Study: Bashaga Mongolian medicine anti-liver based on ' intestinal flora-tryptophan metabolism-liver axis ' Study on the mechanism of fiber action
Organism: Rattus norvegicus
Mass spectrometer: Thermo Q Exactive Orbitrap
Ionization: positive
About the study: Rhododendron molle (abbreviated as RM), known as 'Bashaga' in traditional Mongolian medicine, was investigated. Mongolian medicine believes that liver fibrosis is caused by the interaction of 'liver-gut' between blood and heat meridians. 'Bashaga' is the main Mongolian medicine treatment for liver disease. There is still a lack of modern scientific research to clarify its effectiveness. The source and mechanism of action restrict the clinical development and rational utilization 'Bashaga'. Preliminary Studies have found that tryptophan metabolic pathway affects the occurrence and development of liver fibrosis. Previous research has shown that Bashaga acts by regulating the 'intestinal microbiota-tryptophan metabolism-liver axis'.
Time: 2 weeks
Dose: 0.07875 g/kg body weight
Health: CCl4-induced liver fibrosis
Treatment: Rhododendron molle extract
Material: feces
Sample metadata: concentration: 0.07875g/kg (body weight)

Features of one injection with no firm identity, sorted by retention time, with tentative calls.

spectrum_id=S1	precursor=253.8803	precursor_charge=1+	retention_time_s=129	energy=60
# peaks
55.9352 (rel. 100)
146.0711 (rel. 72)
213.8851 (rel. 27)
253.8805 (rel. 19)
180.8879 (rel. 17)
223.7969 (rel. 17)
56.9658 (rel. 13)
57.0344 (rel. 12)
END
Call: Likely inorganic or metal-containing ion. (p = 0.80)

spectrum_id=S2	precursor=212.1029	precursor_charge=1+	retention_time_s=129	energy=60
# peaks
109.0764 (rel. 100) <C6H9N2+ (C3H5NO3 lost)>
96.0687 (rel. 54)
95.0609 (rel. 36) <C5H7N2+ (*Cc1cncn1C)>
212.1030 (rel. 31) <precursor>
68.0503 (rel. 21) <C4H6N+ (C5H8N2O3 lost)>
72.9379 (rel. 14)
153.0659 (rel. 12) <C7H9N2O2+ (*C(Cc1cncn1C)C(=O)O)>
170.0919 (rel. 9)
113.9641 (rel. 7)
81.0454 (rel. 6) <C4H5N2+ (*c1cncn1C)>
83.0610 (rel. 6) <C4H7N2+ (*c1cncn1C)>
97.0765 (rel. 6) <C5H9N2+ (*Cc1cncn1C)>
107.0608 (rel. 6) <C6H7N2+ (C3H7NO3 lost)>
188.9244 (rel. 5)
90.9481 (rel. 5)
124.0869 (rel. 5) <C6H10N3+ (C3H4O3 lost)>
126.1027 (rel. 4) <C6H12N3+ (C3H2O3 lost)>
82.0659 (rel. 4) <C5H8N+ (C4H6N2O3 lost)>
135.0550 (rel. 4)
131.9742 (rel. 4)
168.1133 (rel. 4)
67.0424 (rel. 4)
END
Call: [M+H]+ of C9H13N3O3, probably N-Acetyl-3-methylhistidine, CC(=O)NC(Cc1cncn1C)C(=O)O. Likely class: Carboxylic acids and derivatives. (p = 0.78).
Candidates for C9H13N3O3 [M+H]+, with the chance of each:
N-Acetyl-3-methylhistidine, CC(=O)NC(Cc1cncn1C)C(=O)O (78%)
N-Acetyl-1-methyl-histidine, CC(=O)NC(Cc1cn(C)cn1)C(=O)O (3%)
something else (19%)

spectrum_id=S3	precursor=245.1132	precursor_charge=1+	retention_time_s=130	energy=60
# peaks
245.1130 (rel. 100) <precursor>
137.0708 (rel. 53) <C7H9N2O+ (C3H8O4 lost)>
186.1002 (rel. 44)
150.0786 (rel. 30) <C8H10N2O+•>
230.0897 (rel. 23)
56.9655 (rel. 10)
84.0817 (rel. 10) <C5H10N+ (C5H7NO5 lost)>
110.0604 (rel. 9) <C6H8NO+ (C4H9NO4 lost)>
184.0848 (rel. 8) <C8H12N2O3+•>
68.0503 (rel. 8) <C4H6N+ (C6H11NO5 lost)>
108.0444 (rel. 7) <C6H6NO+ (C4H11NO4 lost)>
51.9409 (rel. 7)
240.0242 (rel. 7)
138.0546 (rel. 7) <C7H8NO2+ (C3H9NO3 lost)>
103.9965 (rel. 6)
END
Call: [M+H]+ of C10H16N2O5, probably palythine, COC1C(=N)CC(O)(CO)CC1=NCC(=O)O. (p = 0.89).
Candidates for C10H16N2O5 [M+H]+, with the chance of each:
palythine, COC1C(=N)CC(O)(CO)CC1=NCC(=O)O (89%)
something else (11%)

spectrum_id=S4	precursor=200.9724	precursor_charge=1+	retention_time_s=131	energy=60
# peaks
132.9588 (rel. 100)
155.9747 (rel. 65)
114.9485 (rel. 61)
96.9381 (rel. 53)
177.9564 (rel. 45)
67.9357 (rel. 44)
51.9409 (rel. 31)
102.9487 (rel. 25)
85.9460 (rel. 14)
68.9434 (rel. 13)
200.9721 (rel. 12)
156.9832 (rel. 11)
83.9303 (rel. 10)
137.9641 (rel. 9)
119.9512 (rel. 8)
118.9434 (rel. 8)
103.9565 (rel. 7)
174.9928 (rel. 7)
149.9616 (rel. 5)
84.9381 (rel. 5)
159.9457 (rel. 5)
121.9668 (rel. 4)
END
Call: Likely inorganic or metal-containing ion. (p = 0.80)

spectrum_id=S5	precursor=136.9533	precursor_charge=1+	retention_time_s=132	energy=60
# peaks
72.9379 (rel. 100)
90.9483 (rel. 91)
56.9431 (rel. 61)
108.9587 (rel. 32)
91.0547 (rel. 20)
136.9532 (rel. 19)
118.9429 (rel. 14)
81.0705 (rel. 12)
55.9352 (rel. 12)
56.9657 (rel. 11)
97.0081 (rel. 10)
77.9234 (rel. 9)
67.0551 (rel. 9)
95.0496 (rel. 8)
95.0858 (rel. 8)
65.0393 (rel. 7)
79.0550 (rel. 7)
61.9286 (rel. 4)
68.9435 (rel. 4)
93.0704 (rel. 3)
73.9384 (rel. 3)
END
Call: Likely inorganic or metal-containing ion. (p = 0.80)

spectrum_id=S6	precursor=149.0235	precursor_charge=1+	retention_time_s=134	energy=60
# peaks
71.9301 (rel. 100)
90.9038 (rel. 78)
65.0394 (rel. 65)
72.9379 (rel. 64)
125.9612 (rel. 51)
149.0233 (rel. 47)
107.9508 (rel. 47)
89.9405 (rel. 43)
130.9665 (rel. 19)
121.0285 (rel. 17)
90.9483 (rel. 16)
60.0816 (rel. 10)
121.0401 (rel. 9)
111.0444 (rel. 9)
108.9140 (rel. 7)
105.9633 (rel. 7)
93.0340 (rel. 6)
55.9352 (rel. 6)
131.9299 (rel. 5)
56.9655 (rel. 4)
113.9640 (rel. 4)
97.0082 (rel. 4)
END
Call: The ion is C8H5O3+. Possibly formed in the source. Some main peaks are unassigned, so the spectrum may be mixed.

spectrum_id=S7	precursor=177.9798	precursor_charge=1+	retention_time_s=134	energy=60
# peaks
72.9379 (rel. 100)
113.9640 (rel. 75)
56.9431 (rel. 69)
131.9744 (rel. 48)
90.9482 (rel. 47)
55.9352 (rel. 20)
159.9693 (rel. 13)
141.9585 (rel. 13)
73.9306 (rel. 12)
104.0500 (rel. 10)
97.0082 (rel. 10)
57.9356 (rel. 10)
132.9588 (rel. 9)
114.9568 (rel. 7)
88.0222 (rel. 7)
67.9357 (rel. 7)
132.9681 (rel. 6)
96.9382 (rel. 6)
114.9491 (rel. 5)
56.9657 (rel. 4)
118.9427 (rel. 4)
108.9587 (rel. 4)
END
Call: Likely inorganic or metal-containing ion. (p = 0.80)

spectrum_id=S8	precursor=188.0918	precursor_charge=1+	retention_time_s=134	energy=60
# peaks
72.9379 (rel. 100)
83.0496 (rel. 87) <C5H7O+ (C3H7NO3 lost)>
84.0813 (rel. 73) <C5H10N+ (C3H4O4 lost)>
113.9641 (rel. 71)
56.9430 (rel. 63)
55.0550 (rel. 52) <C4H7+ (C4H7NO4 lost)>
128.0707 (rel. 52) <C6H10NO2+ (C2H4O2 lost)>
56.0503 (rel. 46) <C3H6N+ (C5H8O4 lost)>
70.0659 (rel. 45) <C4H8N+ (C4H6O4 lost)>
188.0916 (rel. 44) <precursor>
111.0443 (rel. 41) <C6H7O2+ (C2H7NO2 lost)>
84.0449 (rel. 24) <C4H6NO+ (C4H8O3 lost)>
60.0453 (rel. 22) <C2H6NO+ (C6H8O3 lost)>
84.9603 (rel. 22)
131.9744 (rel. 21)
72.0815 (rel. 21) <C4H10N+ (C4H4O4 lost)>
142.0869 (rel. 20) <C7H12NO2+ (CH2O2 lost)>
55.9353 (rel. 19)
58.0659 (rel. 18) <C3H8N+ (C5H6O4 lost)>
82.0657 (rel. 18) <C5H8N+ (C3H6O4 lost)>
114.0920 (rel. 17) <C6H12NO+ (C2H2O3 lost)>
90.9479 (rel. 16)
END
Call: Ion C8H14NO4+, likely [M+H]+ of C8H13NO4; structure open. Likely class: Carboxylic acids and derivatives. This scan alone may not settle the call. (p = 0.79)

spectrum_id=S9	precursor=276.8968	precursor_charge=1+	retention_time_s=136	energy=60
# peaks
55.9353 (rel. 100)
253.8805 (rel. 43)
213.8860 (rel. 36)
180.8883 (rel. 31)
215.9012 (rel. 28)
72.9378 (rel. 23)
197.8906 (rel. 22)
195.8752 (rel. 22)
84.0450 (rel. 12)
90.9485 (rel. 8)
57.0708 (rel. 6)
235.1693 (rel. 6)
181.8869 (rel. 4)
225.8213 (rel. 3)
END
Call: Likely inorganic or metal-containing ion. (p = 0.80)

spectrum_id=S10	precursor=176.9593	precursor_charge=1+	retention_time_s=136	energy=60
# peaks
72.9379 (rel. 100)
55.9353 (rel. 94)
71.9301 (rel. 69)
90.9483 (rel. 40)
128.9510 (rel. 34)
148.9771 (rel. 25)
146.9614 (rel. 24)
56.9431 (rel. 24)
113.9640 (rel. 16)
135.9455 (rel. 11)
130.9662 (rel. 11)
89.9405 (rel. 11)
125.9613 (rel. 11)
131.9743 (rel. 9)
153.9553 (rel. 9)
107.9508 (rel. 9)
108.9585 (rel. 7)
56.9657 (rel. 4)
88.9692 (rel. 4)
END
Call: Likely inorganic or metal-containing ion. (p = 0.80) The spectrum may be mixed.

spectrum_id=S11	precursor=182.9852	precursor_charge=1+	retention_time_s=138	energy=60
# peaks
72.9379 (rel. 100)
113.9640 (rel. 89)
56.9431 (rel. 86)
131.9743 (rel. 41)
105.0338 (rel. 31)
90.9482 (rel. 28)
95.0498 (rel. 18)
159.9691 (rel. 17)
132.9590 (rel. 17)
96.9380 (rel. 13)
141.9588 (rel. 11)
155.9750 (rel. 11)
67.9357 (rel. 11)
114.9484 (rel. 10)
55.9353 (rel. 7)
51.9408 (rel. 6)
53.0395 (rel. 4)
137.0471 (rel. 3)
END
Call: Likely inorganic or metal-containing ion. (p = 0.80)

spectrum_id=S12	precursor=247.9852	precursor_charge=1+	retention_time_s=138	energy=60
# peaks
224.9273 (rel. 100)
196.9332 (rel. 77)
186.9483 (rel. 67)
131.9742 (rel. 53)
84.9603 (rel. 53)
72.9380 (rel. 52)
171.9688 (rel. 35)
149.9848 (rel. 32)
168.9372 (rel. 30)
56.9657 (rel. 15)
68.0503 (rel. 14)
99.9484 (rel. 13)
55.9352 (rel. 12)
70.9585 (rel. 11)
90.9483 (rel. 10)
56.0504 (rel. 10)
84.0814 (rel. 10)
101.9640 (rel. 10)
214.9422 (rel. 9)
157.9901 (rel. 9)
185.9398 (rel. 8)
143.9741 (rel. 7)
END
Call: Likely inorganic or metal-containing ion. (p = 0.80)

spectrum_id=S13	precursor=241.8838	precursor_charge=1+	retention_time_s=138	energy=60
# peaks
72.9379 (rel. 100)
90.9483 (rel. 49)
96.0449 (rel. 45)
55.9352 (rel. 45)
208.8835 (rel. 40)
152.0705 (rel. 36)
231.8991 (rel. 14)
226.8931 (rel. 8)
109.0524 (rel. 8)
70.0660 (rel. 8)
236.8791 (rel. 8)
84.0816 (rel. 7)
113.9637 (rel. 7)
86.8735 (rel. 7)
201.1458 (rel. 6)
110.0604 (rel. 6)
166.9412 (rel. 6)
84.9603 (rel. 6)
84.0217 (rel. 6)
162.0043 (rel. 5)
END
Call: Likely inorganic or metal-containing ion. (p = 0.80)

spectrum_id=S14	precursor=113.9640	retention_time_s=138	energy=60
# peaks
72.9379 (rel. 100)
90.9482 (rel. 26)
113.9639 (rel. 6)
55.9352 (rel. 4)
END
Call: Reads as iron adduct ion (FeC2H4NO+). (p = 0.97)

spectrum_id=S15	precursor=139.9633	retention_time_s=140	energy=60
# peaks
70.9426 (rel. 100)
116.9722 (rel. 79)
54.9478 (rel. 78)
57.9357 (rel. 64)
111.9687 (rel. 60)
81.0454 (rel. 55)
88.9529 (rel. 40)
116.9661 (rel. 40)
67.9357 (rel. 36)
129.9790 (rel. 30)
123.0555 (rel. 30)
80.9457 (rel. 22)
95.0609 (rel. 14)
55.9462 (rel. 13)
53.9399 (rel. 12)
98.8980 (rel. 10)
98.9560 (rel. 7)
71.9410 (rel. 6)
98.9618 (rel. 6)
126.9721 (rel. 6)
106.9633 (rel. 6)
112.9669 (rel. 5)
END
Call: Likely inorganic or metal-containing ion. (p = 0.80)

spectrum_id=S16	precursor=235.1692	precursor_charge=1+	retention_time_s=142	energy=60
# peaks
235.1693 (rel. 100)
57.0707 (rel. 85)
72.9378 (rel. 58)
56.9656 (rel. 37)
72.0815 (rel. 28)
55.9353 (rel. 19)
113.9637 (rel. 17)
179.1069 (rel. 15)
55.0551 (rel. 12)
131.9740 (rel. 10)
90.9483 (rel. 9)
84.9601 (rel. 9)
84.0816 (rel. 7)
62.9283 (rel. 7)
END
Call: Ion C15H23O2+, likely [M+H]+ of C15H22O2; structure open.

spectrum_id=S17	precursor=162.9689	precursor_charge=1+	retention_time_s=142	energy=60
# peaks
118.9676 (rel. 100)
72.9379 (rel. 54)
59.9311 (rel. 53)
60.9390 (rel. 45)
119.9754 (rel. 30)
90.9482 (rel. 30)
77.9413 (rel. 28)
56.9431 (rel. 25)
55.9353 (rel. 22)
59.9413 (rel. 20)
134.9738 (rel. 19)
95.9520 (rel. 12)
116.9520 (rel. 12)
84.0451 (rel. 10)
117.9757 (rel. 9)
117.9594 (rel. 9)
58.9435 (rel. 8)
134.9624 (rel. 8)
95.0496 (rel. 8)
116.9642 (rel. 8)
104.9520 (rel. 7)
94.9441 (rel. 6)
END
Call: Likely inorganic or metal-containing ion. (p = 0.80)

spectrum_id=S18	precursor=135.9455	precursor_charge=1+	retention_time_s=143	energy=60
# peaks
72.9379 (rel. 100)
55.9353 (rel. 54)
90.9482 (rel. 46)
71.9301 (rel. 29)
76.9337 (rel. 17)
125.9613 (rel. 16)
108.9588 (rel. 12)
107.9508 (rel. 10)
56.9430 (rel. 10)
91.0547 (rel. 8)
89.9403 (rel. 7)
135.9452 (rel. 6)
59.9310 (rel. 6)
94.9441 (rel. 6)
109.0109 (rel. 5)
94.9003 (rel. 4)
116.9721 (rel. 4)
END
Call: Likely inorganic or metal-containing ion. (p = 0.80)

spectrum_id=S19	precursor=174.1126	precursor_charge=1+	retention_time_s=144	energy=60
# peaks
70.0659 (rel. 100) <C4H8N+ (C4H8O3 lost)>
128.1071 (rel. 91) <C7H14NO+ (CH2O2 lost)>
82.0658 (rel. 90) <C5H8N+ (C3H8O3 lost)>
128.0707 (rel. 86) <C6H10NO2+ (C2H6O lost)>
110.0967 (rel. 62) <C7H12N+ (CH2O2 + H2O lost)>
55.0551 (rel. 56) <C4H7+ (C4H9NO3 lost)>
72.9378 (rel. 56)
114.0554 (rel. 50) <C5H8NO2+ (C3H8O lost)>
174.1130 (rel. 44) <precursor>
97.0082 (rel. 44)
56.9431 (rel. 33)
92.9007 (rel. 31)
90.9482 (rel. 25)
156.1017 (rel. 24) <C8H14NO2+ (H2O lost)>
120.0233 (rel. 19)
55.9353 (rel. 10)
145.9903 (rel. 8)
59.0500 (rel. 8) <C3H7O+ (C5H9NO2 lost)>
53.9399 (rel. 8)
56.0504 (rel. 8) <C3H6N+ (C5H10O3 lost)>
151.9376 (rel. 8)
78.9975 (rel. 8)
END
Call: Ion C8H16NO3+, likely [M+H]+ of C8H15NO3; structure open. (p = 0.90) The spectrum may be mixed.

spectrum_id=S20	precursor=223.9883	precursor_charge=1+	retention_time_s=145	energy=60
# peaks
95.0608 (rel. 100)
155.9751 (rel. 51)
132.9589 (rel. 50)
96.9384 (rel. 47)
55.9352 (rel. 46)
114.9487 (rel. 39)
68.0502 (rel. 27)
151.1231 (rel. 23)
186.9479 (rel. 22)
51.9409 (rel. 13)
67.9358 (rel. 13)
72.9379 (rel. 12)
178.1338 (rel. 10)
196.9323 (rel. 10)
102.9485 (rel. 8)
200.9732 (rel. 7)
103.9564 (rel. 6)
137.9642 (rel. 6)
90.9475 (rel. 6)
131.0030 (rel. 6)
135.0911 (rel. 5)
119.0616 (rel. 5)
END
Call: Likely inorganic or metal-containing ion. (p = 0.80)

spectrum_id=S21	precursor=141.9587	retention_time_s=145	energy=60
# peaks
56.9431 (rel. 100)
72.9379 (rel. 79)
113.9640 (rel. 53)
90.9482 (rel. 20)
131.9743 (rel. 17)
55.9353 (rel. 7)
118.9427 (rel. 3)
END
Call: Likely inorganic or metal-containing ion. (p = 0.80)

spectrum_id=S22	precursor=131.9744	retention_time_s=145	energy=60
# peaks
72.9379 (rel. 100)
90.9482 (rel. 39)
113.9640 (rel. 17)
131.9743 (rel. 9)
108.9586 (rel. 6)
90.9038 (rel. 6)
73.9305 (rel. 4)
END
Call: Likely inorganic or metal-containing ion. (p = 0.80)
